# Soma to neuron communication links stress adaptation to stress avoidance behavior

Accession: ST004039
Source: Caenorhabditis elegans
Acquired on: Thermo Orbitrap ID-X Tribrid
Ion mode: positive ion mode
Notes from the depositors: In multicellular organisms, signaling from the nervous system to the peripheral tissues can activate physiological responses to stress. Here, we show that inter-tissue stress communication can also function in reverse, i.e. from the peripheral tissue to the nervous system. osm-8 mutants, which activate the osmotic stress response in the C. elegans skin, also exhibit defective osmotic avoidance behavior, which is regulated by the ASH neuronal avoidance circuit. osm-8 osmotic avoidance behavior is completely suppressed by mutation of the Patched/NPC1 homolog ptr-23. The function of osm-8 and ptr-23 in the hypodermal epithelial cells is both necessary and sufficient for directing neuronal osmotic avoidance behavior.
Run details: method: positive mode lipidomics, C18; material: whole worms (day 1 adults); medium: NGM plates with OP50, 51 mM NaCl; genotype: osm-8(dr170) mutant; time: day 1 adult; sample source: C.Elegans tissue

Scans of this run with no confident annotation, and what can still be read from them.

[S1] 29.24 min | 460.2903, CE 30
56.9688; 56
59.0604; 64
74.0962; 71 C4H12N+
88.1119; 100 C5H14N+
119.0855; 66 C9H11+
175.1852; 58
Annotation: Best ion formula, uncertain: C23H42NO8+. A better scan would help confirm this. The spectrum may be mixed.

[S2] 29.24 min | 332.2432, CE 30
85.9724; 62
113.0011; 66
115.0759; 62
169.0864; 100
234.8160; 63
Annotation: Best ion formula, uncertain: C17H34NO5+. A better scan would help confirm this. Much of the strong signal is not assigned to this ion. The spectrum may be mixed.

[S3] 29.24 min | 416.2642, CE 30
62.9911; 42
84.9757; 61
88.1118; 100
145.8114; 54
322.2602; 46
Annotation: Best ion formula, uncertain: C21H38NO7+. Another ion of the same compound would help confirm this. Much of the strong signal is not assigned to this ion. The spectrum may be mixed.

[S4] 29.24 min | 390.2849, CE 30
88.1121; 64 C5H14N+
97.0646; 46 C6H9O+
105.0491; 32
123.0804; 47 C8H11O+
149.0233; 100 C8H5O3+
158.1848; 35
Annotation: Best ion formula, uncertain: C20H40NO6+. The spectrum may be mixed.

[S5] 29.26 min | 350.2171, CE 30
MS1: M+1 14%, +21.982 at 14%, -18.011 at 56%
71.0494; 81 C4H7O+
99.0441; 100 C5H7O2+
123.0803; 97 C8H11O+
192.9062; 76
222.9991; 88
Annotation: Best ion formula, uncertain: C16H32NO7+.

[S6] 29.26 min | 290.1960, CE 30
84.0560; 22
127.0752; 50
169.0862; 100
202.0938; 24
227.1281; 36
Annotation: Best ion formula, uncertain: C14H28NO5+. A better scan would help confirm this. Much of the strong signal is not assigned to this ion. The spectrum may be mixed.

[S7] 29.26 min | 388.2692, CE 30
74.0964; 26 C4H12N+
88.1118; 100 C5H14N+
90.0424; 21
381.2647; 20
Annotation: Best ion formula, uncertain: C20H38NO6+. A better scan would help confirm this. The spectrum may be mixed.

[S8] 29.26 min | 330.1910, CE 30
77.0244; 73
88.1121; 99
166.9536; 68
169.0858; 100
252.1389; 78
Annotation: Best ion formula, uncertain: C16H28NO6+. The spectrum may be mixed.
